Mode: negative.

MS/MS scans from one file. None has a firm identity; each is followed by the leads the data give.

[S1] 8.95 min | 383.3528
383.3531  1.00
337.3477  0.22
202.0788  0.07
Composition C24H47O3-; not identified further. Class: Fatty Acyls. A better scan would help confirm this. Confidence 0.98.
Assigned peaks: 337.3477 C23H45O- (loss of CH2O2); 383.3531 precursor

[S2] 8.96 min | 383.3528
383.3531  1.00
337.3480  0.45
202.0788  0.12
Composition C24H47O3-; not identified further. A better scan would help confirm this. Confidence 0.98.
Assigned peaks: 337.3480 C23H45O- (loss of CH2O2); 383.3531 precursor

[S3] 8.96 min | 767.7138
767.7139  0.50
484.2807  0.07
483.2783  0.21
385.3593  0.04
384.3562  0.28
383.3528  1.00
Composition C48H95O6-; not identified further. A better scan would help confirm this. Confidence 0.97.
Assigned peaks: 383.3528 C24H47O3-; 767.7139 precursor

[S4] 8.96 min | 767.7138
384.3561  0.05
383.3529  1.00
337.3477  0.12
Composition C48H95O6-; not identified further. Confidence 0.99.
Assigned peaks: 337.3477 C23H45O-; 383.3529 C24H47O3-

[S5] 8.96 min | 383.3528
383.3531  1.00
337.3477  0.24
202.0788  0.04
Composition C24H47O3-; not identified further. Class: Fatty Acyls. A better scan would help confirm this. Confidence 0.98.
Assigned peaks: 337.3477 C23H45O- (loss of CH2O2); 383.3531 precursor

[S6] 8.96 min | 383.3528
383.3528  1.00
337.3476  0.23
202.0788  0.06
Composition C24H47O3-; not identified further. Class: Fatty Acyls. A better scan would help confirm this. Confidence 0.98.
Assigned peaks: 337.3476 C23H45O- (loss of CH2O2); 383.3528 precursor

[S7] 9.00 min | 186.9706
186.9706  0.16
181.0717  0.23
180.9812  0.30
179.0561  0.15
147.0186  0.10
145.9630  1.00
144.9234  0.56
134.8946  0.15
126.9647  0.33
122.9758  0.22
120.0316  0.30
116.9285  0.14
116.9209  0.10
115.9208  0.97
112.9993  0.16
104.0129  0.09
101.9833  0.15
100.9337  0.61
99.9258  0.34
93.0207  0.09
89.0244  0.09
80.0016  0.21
Reads as inorganic or metal-containing ion. Confidence 0.80.

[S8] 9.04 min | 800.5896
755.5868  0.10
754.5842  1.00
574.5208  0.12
Composition C44H82NO11-; not identified further. Class: Sphingolipids. Confidence 0.99.
Assigned peaks: 574.5208 C37H68NO3-; 754.5842 C43H80NO9- (loss of CH2O2)

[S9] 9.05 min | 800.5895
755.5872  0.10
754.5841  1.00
Composition C44H82NO11-; not identified further. Class: Sphingolipids. Confidence 0.99.
Assigned peaks: 754.5841 C43H80NO9- (loss of CH2O2)

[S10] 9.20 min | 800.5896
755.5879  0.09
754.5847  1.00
Composition C44H82NO11-; not identified further. Class: Sphingolipids. Confidence 0.99.
Assigned peaks: 754.5847 C43H80NO9- (loss of CH2O2)

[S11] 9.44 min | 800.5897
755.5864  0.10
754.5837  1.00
Composition C44H82NO11-; not identified further. Class: Sphingolipids. Confidence 0.99.
Assigned peaks: 754.5837 C43H80NO9- (loss of CH2O2)

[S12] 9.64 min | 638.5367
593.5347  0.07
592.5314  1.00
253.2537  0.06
Composition C38H72NO6-; not identified further. Confidence 1.00.
Assigned peaks: 253.2537 C17H33O-; 592.5314 C37H70NO4- (loss of CH2O2)

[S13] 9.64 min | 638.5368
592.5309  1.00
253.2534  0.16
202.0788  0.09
Composition C38H72NO6-; not identified further. Confidence 1.00.
Assigned peaks: 253.2534 C17H33O-; 592.5309 C37H70NO4- (loss of CH2O2)

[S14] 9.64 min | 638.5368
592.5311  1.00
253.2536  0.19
Composition C38H72NO6-; not identified further. Confidence 1.00.
Assigned peaks: 253.2536 C17H33O-; 592.5311 C37H70NO4- (loss of CH2O2)

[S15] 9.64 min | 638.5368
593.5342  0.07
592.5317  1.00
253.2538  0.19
Composition C38H72NO6-; not identified further. Confidence 1.00.
Assigned peaks: 253.2538 C17H33O-; 592.5317 C37H70NO4- (loss of CH2O2)

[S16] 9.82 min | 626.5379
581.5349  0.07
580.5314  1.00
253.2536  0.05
Ion formula probably C37H72NO6-. Confidence 0.82.
Assigned peaks: 253.2536 C17H33O-; 580.5314 C36H70NO4- (loss of CH2O2)

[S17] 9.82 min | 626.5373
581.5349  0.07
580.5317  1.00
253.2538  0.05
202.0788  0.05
Ion formula probably C37H72NO6-. Confidence 0.82.
Assigned peaks: 253.2538 C17H33O-; 580.5317 C36H70NO4- (loss of CH2O2)

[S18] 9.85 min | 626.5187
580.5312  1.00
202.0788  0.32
Reads as inorganic or metal-containing ion. A better scan would help confirm this. Confidence 0.78.

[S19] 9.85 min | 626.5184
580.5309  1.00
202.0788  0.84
Reads as inorganic or metal-containing ion. A better scan would help confirm this. Confidence 0.78.

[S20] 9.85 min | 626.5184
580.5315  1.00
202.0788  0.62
Reads as inorganic or metal-containing ion. A better scan would help confirm this. Confidence 0.78.

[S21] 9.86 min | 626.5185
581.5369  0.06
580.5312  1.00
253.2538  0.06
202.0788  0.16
Reads as inorganic or metal-containing ion. Confidence 0.80.

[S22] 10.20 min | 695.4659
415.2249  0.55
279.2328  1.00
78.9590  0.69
Composition C39H68O8P-; not identified further. Class: Glycerophospholipids. Confidence 1.00.
Assigned peaks: 78.9590 O3P-; 279.2328 C18H31O2-; 415.2249 C21H36O6P-
